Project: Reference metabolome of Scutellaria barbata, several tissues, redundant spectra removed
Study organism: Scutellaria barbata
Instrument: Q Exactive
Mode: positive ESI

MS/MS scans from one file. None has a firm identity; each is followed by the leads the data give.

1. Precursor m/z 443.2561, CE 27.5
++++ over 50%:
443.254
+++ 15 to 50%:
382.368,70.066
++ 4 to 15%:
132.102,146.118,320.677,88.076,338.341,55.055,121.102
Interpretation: By mass alone: 146.118 C7H16NO2+, 132.102 C6H14NO2+, 121.102 C9H13+, 88.076 C4H10NO+.

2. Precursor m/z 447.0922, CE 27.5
++++ over 50%:
271.060 [C15H11O5+]
++ 4 to 15%:
447.092 [C21H19O11+ (precursor)],272.063
+ up to 4%:
169.013
Interpretation: Likely formula C21H18O11 ([M+H]+, ion C21H19O11+).

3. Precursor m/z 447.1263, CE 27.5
++++ over 50%:
271.060 [C15H11O5+]
+++ 15 to 50%:
447.133
++ 4 to 15%:
86.097,272.063,153.018 [C7H5O4+]
+ up to 4%:
183.065,403.137,72.082
Interpretation: Tentative composition C20H24NaO10+.
